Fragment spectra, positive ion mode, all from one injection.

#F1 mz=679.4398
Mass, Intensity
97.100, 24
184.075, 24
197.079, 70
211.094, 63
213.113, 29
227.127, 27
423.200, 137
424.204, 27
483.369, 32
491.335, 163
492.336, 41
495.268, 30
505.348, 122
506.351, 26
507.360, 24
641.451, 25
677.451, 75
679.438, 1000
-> Ion formula probably C36H64NaO10+. RT 479 s.
Peak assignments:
  197.079 C8H14NaO4+
  211.094 C9H16NaO4+
  213.113 C11H17O4+
  423.200 C20H32NaO8+
  505.348 C28H50NaO6+ loss of C8H14O4
  679.438 C36H64NaO10+ precursor

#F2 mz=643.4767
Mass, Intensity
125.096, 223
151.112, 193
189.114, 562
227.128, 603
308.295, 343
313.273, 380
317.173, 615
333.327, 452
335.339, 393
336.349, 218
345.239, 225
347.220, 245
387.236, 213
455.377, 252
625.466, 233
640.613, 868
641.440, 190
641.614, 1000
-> Composition C36H67O9+; not identified further. This scan alone may not settle the call. RT 492 s.

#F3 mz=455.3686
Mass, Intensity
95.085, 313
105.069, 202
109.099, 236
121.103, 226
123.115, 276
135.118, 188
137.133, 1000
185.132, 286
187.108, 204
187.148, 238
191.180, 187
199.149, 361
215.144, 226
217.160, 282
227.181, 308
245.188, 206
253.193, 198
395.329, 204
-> Low-mass fragments fit 137.133 C10H17+, 105.069 C8H9+. No formula scored well. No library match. RT 467 s.

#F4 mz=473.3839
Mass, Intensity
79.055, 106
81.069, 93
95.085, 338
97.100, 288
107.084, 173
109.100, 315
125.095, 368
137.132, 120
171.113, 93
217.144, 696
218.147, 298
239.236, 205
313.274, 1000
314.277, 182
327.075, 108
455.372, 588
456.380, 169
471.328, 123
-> Ion formula probably C27H53O6+. RT 465 s.
Peak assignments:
  79.055 C6H7+
  81.069 C6H9+
  95.085 C7H11+
  109.100 C8H13+
  125.095 C8H13O+
  137.132 C10H17+
  217.144 C11H21O4+
  239.236 C16H31O+
  313.274 C19H37O3+ loss of C8H16O3
  455.372 C27H51O5+ loss of H2O

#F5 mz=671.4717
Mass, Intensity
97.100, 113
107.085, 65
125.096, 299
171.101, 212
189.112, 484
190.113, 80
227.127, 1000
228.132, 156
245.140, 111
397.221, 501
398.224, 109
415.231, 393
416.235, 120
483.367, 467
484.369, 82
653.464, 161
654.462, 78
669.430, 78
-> Ion formula probably C37H67O10+. RT 486 s.
Peak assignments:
  97.100 C7H13+
  107.085 C8H11+
  125.096 C8H13O+
  171.101 C9H15O3+
  189.112 C9H17O4+
  227.127 C12H19O4+
  245.140 C12H21O5+
  397.221 C21H33O7+
  415.231 C21H35O8+
  483.367 C28H51O6+ loss of C9H16O4
  653.464 C37H65O9+ loss of H2O

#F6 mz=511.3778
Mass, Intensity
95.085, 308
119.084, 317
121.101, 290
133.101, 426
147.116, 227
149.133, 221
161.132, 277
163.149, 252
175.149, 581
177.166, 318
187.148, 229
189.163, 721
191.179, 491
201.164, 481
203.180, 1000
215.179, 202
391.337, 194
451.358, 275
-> Ion formula probably C33H51O4+. Class: Prenol lipids. This scan alone may not settle the call. Estimated probability 0.90. RT 475 s.
Peak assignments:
  95.085 C7H11+
  121.101 C9H13+
  133.101 C10H13+
  147.116 C11H15+
  149.133 C11H17+
  161.132 C12H17+
  163.149 C12H19+
  175.149 C13H19+
  187.148 C14H19+
  189.163 C14H21+
  191.179 C14H23+
  201.164 C15H21+
  203.180 C15H23+
  215.179 C16H23+
  391.337 C29H43+ loss of C4H8O4
  451.358 C31H47O2+ loss of C2H4O2

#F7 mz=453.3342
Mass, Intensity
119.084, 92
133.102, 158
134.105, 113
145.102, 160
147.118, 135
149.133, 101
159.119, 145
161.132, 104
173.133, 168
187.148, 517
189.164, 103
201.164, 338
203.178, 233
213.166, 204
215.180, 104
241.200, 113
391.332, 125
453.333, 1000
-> Ion formula probably C30H45O3+. RT 473 s.

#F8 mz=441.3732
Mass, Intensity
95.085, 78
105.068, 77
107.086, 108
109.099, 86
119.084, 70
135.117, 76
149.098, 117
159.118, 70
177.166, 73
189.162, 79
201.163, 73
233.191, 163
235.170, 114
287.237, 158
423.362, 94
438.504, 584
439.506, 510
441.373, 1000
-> Ion C30H49O2+, likely [M+H]+ of C30H48O2; structure open. RT 481 s.

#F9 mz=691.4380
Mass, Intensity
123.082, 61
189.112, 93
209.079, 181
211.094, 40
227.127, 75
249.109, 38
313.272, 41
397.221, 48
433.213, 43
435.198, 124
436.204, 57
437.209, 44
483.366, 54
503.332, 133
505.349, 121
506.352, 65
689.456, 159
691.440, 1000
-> Ion formula probably C37H64NaO10+. RT 484 s.
Peak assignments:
  189.112 C9H17O4+
  209.079 C9H14NaO4+
  211.094 C9H16NaO4+
  227.127 C12H19O4+
  249.109 C12H18NaO4+
  313.272 C19H37O3+
  435.198 C21H32NaO8+
  503.332 C28H48NaO6+ loss of C9H16O4
  505.349 C28H50NaO6+ loss of C9H14O4
  691.440 C37H64NaO10+ precursor

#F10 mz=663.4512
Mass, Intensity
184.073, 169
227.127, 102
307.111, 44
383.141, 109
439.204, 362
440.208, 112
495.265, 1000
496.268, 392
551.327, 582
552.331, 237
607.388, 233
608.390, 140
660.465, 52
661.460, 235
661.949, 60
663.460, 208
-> [M+H]+ of C42H63O4P, probably Tris(2,4-di-tert-butylphenyl)phosphate, CC(C)(C)c1ccc(OP(=O)(Oc2ccc(C(C)(C)C)cc2C(C)(C)C)Oc2ccc(C(C)(C)C)cc2C(C)(C)C)c(C(C)(C)C)c1. Class: Organic phosphoric acids and derivatives. Estimated probability 0.81. RT 502 s.
Chance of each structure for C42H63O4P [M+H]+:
  0.81 Tris(2,4-di-tert-butylphenyl)phosphate, CC(C)(C)c1ccc(OP(=O)(Oc2ccc(C(C)(C)C)cc2C(C)(C)C)Oc2ccc(C(C)(C)C)cc2C(C)(C)C)c(C(C)(C)C)c1
  0.19 other
Peak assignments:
  383.141 C22H24O4P+
  439.204 C26H32O4P+
  495.265 C30H40O4P+ loss of C12H24
  551.327 C34H48O4P+ loss of C8H16
  607.388 C38H56O4P+ loss of C4H8
  663.460 C42H64O4P+ precursor

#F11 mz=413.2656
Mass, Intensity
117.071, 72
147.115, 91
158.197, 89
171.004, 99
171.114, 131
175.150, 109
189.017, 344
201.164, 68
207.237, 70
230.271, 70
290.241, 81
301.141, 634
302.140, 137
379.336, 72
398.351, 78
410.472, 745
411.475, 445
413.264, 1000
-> Ion formula probably C24H38NaO4+. RT 496 s.

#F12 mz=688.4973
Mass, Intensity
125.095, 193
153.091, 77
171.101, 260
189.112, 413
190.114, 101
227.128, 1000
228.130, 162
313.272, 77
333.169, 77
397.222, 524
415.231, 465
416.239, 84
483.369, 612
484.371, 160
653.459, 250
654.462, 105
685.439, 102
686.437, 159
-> Ion formula probably C37H70NO10+. RT 486 s.
Peak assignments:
  153.091 C9H13O2+
  171.101 C9H15O3+
  189.112 C9H17O4+
  227.128 C12H19O4+
  313.272 C19H37O3+
  333.169 C19H25O5+
  415.231 C21H35O8+
  483.369 C28H51O6+
  653.459 C37H65O9+ loss of H2O + NH3

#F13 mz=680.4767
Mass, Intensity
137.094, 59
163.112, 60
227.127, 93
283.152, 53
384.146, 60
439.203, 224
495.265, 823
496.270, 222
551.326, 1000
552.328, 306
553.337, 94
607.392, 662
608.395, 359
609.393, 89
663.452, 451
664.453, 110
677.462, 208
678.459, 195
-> [M+NH4]+ of C42H63O4P, probably Tris(2,4-di-tert-butylphenyl)phosphate, CC(C)(C)c1ccc(OP(=O)(Oc2ccc(C(C)(C)C)cc2C(C)(C)C)Oc2ccc(C(C)(C)C)cc2C(C)(C)C)c(C(C)(C)C)c1. Class: Organic phosphoric acids and derivatives. Estimated probability 0.72. RT 505 s.
Chance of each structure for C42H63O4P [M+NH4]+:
  0.72 Tris(2,4-di-tert-butylphenyl)phosphate, CC(C)(C)c1ccc(OP(=O)(Oc2ccc(C(C)(C)C)cc2C(C)(C)C)Oc2ccc(C(C)(C)C)cc2C(C)(C)C)c(C(C)(C)C)c1
  0.28 other
Peak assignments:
  163.112 C11H15O+
  439.203 C26H32O4P+
  495.265 C30H40O4P+ loss of C12H27N
  551.326 C34H48O4P+ loss of C8H19N
  607.392 C38H56O4P+ loss of C4H11N
  663.452 C42H64O4P+ loss of NH3

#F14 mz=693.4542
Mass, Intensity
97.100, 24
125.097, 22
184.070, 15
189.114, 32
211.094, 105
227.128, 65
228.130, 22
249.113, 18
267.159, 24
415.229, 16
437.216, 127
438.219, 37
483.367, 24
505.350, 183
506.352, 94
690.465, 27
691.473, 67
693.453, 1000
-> Ion formula probably C37H66NaO10+. RT 487 s.
Peak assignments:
  97.100 C7H13+
  125.097 C8H13O+
  211.094 C9H16NaO4+
  227.128 C12H19O4+
  249.113 C14H17O4+
  267.159 C15H23O4+
  415.229 C19H36NaO8+
  437.216 C21H34NaO8+
  693.453 C37H66NaO10+ precursor

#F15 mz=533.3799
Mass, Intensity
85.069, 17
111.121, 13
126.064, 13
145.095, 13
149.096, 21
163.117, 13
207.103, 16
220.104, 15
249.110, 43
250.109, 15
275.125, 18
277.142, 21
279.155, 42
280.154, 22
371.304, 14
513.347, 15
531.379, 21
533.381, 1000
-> Ion formula probably C30H54NaO6+. This ion alone may not settle the call. RT 505 s.

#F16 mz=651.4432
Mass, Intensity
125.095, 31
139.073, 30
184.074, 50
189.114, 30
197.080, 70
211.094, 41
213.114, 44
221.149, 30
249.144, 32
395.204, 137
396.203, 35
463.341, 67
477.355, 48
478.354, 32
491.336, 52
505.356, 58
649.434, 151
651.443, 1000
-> No formula scored well. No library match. RT 482 s.

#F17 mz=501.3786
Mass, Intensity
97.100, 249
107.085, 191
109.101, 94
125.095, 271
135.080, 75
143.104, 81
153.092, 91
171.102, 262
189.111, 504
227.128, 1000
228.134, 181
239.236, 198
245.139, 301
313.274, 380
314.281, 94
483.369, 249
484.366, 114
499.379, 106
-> Ion formula probably C28H53O7+. RT 464 s.
Peak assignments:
  107.085 C8H11+
  109.101 C8H13+
  125.095 C8H13O+
  135.080 C9H11O+
  153.092 C9H13O2+
  171.102 C9H15O3+
  189.111 C9H17O4+
  227.128 C12H19O4+
  239.236 C16H31O+
  245.139 C12H21O5+
  313.274 C19H37O3+ loss of C9H16O4
  483.369 C28H51O6+ loss of H2O

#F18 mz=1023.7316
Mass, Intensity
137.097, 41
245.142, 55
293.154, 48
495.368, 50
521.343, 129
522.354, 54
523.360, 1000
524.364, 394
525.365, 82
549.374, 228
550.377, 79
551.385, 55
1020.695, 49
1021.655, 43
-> Composition C56H104NaO14+; not identified further. This ion alone may not settle the call. Much of the strong signal is not assigned to this ion. RT 464 s.

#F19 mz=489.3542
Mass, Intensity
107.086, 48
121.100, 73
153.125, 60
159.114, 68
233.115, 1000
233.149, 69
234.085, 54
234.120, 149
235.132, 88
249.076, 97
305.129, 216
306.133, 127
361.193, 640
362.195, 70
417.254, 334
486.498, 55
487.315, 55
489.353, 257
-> Ion formula probably C28H50NaO5+. Much of the strong signal is not assigned to this ion. RT 497 s.

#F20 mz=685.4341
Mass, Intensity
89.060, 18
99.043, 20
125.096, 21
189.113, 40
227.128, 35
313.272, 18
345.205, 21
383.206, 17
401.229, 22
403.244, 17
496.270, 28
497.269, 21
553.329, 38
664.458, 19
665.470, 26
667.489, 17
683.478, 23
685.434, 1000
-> Ion formula probably C42H63NaO4P+. This ion alone may not settle the call. RT 502 s.

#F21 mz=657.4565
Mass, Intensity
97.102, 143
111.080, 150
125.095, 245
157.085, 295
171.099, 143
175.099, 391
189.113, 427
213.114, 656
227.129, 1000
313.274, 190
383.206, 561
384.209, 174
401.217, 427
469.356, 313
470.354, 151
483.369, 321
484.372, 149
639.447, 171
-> Ion formula probably C36H65O10+. RT 480 s.
Peak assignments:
  97.102 C7H13+
  111.080 C7H11O+
  125.095 C8H13O+
  189.113 C9H17O4+
  213.114 C11H17O4+
  227.129 C12H19O4+
  313.274 C19H37O3+
  383.206 C20H31O7+
  401.217 C20H33O8+
  483.369 C28H51O6+ loss of C8H14O4
  639.447 C36H63O9+ loss of H2O

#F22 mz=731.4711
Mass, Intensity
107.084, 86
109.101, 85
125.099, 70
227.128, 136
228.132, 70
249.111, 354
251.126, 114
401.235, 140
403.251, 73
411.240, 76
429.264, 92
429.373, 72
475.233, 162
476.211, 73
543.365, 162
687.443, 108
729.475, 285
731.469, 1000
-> Low-mass fragments fit 109.101 C8H13+. No formula scored well. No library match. RT 501 s.

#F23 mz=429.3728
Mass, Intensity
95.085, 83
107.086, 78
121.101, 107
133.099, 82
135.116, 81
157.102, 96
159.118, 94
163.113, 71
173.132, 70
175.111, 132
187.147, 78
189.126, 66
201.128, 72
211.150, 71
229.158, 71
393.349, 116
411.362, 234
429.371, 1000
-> Tentatively CCC(CCC(C)C1CCC2C3C(=O)C=C4CC(O)CCC4(C)C3CCC12C)C(C)C or a related isomer (C29H48O2, [M+H]+). Class: Steroids and steroid derivatives. Estimated probability 0.51. RT 508 s.
Chance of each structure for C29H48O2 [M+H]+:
  0.35 CCC(CCC(C)C1CCC2C3C(=O)C=C4CC(O)CCC4(C)C3CCC12C)C(C)C
  0.07 CCC(CCC(C)C1CCC2C3C(C=O)=C4CC(O)CCC4(C)C3CCC12C)C(C)C
  0.05 Stigmastane-3,6-dione, CCC(CCC(C)C1CCC2C3CC(=O)C4CC(=O)CCC4(C)C3CCC12C)C(C)C
  0.53 other
Peak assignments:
  95.085 C7H11+
  107.086 C8H11+
  121.101 C9H13+
  135.116 C10H15+
  157.102 C12H13+
  173.132 C13H17+
  175.111 C12H15O+
  201.128 C14H17O+
  229.158 C16H21O+
  411.362 C29H47O+ loss of H2O
  429.371 C29H49O2+ precursor

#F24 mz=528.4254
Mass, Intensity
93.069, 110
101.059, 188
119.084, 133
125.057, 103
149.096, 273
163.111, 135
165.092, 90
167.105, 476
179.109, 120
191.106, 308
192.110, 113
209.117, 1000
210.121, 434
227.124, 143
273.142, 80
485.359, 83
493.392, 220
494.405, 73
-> Ion formula probably C30H58NO6+. Estimated probability 0.51. RT 505 s.
Peak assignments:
  93.069 C7H9+
  101.059 C5H9O2+
  149.096 C10H13O+
  163.111 C11H15O+
  165.092 C10H13O2+
  191.106 C12H15O2+
  209.117 C12H17O3+
  493.392 C30H53O5+ loss of H2O + NH3

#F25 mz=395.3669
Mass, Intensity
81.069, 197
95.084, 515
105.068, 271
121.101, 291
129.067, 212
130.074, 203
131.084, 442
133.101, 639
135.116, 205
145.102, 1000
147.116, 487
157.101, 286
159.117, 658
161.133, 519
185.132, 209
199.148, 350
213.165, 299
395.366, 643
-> Ion formula probably C29H47+. Estimated probability 0.88. RT 501 s.
Chance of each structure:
  0.19 Ikshusterol, CCC(CCC(C)C1CCC2C3C(O)C=C4CC(O)CCC4(C)C3CCC12C)C(C)C as [M+H-2H2O]+
  0.04 Stigmast-4-ene-3,6-diol, CCC(CCC(C)C1CCC2C3CC(O)C4=CC(O)CCC4(C)C3CCC12C)C(C)C as [M+H-2H2O]+
  0.04 CCC(CCC(C)C1CCC2C3C=CC4=CC=CCC4(C)C3CCC12C)C(C)C as [M+H]+
  0.73 other
Peak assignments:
  81.069 C6H9+
  121.101 C9H13+
  133.101 C10H13+
  135.116 C10H15+
  145.102 C11H13+
  157.101 C12H13+
  159.117 C12H15+
  161.133 C12H17+
  185.132 C14H17+
  199.148 C15H19+ loss of C14H28
  395.366 C29H47+ precursor

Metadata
Source: Homo sapiens
Mass spectrometer: maXis
Preparation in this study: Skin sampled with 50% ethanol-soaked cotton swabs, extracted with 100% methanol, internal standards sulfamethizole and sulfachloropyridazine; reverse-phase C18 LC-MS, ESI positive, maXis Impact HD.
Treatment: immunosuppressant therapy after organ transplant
Material: hand skin swab
Clinical group: transplant recipients, chronic illness
Extract: methanol 100%
Side: Left
Time: lab visit
Method: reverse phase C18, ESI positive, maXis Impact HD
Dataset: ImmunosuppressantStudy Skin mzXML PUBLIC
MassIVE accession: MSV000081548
